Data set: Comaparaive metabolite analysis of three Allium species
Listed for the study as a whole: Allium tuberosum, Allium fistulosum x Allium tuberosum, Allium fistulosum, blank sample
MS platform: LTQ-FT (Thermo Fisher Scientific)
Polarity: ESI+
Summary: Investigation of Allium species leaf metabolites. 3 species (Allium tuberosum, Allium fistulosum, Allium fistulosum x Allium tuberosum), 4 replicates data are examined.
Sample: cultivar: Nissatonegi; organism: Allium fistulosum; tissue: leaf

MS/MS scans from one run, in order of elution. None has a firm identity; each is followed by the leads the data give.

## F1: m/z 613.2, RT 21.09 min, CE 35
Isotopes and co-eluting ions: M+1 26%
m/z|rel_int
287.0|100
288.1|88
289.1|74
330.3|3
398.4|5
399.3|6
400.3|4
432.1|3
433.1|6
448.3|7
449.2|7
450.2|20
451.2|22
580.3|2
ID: Tentative composition C27H31O16+. What was isolated is the M+2 isotope of that ion.

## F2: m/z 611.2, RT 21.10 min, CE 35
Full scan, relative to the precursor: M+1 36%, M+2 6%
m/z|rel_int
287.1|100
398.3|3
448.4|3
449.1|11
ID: Tentative composition C27H31O16+. A better scan would help confirm this.

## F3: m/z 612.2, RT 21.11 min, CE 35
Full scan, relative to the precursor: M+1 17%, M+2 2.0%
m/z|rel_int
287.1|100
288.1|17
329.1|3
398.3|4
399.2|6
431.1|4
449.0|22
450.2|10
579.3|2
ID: Tentative composition C27H31O16+. What was isolated is the M+1 isotope of that ion.

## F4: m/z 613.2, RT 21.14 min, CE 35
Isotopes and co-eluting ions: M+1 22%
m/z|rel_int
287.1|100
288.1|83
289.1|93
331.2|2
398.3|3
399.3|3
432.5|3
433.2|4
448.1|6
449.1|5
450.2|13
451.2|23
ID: Tentative composition C27H31O16+. What was isolated is the M+2 isotope of that ion. Estimated probability 0.53.

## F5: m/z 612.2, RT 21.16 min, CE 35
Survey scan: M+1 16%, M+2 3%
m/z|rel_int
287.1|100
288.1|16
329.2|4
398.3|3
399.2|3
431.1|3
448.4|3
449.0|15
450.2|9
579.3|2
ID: Tentative composition C27H31O16+. What was isolated is the M+1 isotope of that ion.

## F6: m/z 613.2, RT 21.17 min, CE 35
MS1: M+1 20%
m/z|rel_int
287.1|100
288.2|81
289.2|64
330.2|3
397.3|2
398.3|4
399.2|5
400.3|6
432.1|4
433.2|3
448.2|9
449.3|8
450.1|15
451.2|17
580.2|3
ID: Tentative composition C27H31O16+. What was isolated is the M+2 isotope of that ion.

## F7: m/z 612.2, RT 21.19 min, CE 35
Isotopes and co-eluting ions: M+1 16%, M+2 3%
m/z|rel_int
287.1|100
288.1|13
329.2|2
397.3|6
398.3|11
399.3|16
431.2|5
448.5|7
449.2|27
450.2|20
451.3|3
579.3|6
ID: Tentative composition C27H31O16+. What was isolated is the M+1 isotope of that ion. Estimated probability 0.79.

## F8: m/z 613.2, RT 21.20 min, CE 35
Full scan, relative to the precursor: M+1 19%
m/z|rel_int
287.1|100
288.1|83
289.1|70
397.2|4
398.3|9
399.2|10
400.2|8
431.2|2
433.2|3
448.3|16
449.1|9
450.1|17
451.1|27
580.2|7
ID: Tentative composition C27H31O16+. What was isolated is the M+2 isotope of that ion.

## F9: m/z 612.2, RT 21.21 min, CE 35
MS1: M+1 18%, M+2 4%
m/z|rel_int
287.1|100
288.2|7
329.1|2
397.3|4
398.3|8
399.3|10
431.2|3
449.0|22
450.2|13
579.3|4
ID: Tentative composition C27H31O16+. What was isolated is the M+1 isotope of that ion. Estimated probability 0.82.

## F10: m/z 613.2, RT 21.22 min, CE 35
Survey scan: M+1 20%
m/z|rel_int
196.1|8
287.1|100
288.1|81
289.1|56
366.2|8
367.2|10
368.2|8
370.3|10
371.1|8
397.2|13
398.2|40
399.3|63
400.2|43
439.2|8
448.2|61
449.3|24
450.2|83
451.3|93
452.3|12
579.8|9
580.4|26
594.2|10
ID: Tentative composition C27H31O16+. What was isolated is the M+2 isotope of that ion.

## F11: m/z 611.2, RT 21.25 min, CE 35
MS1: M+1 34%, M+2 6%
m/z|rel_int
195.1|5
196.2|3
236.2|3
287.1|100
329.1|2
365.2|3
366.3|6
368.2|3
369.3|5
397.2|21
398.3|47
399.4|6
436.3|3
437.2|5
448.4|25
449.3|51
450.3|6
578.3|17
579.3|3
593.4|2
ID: Tentative composition C27H31O16+. A better scan would help confirm this.

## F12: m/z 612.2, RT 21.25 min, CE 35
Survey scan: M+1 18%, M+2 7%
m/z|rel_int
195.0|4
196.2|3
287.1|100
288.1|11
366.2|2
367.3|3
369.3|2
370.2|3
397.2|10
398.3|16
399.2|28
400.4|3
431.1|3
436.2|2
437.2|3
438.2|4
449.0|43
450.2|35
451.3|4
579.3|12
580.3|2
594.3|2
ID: Tentative composition C27H31O16+. What was isolated is the M+1 isotope of that ion. Estimated probability 0.80.

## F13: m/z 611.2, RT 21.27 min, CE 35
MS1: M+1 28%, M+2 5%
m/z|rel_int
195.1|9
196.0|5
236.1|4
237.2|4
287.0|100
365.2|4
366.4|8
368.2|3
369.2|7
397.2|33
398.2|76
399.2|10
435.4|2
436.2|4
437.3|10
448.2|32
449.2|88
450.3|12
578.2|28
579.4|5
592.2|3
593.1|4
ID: Tentative composition C27H31O16+. A better scan would help confirm this.

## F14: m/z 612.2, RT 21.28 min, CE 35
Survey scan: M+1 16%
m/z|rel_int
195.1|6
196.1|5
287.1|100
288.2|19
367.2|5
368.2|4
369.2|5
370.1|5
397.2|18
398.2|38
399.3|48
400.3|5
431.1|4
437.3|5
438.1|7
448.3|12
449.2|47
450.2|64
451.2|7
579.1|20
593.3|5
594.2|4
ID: Tentative composition C27H31O16+. What was isolated is the M+1 isotope of that ion.

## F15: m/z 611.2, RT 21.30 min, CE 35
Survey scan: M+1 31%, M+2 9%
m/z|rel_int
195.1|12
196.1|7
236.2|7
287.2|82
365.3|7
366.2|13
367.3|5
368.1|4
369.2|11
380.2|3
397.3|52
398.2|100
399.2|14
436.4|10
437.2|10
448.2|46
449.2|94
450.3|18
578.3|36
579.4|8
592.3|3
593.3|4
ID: Tentative composition C27H31O16+. A better scan would help confirm this.

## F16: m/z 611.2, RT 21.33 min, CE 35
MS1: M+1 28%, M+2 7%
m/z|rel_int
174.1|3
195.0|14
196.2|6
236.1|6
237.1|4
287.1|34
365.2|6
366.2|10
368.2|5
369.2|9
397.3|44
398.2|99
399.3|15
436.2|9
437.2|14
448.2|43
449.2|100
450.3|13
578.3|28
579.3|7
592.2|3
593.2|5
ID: Tentative composition C27H31O16+. A better scan would help confirm this.

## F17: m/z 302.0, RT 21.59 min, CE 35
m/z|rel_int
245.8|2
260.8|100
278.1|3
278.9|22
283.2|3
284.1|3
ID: Likely inorganic or metal-containing ion. Estimated probability 0.65.

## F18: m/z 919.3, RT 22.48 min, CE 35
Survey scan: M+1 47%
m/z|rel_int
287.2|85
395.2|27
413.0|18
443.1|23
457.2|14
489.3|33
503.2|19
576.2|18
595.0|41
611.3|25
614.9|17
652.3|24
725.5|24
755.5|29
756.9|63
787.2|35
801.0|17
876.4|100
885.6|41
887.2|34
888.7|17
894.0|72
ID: Tentative composition C42H47O23+. A better scan would help confirm this.

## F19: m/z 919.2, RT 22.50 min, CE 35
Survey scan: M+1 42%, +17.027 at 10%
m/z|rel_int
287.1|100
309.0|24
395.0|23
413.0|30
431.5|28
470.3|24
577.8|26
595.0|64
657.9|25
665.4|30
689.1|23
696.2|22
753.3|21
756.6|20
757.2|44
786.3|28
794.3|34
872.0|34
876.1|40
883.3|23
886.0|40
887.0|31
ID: Tentative composition C42H47O23+. A better scan would help confirm this.

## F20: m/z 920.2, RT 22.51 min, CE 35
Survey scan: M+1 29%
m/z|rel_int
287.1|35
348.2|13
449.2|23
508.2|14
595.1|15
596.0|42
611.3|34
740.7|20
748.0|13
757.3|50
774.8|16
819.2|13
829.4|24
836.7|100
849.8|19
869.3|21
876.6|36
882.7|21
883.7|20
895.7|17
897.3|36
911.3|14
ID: Tentative composition C42H47O23+. What was isolated is the M+1 isotope of that ion.

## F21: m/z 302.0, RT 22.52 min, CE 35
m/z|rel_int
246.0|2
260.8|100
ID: Likely inorganic or metal-containing ion. Estimated probability 0.65.

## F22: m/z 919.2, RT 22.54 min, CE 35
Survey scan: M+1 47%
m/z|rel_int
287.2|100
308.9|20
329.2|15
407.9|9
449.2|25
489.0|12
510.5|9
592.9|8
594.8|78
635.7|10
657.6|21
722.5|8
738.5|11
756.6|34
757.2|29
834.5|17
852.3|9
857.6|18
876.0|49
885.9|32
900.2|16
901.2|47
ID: Tentative composition C42H47O23+. A better scan would help confirm this.
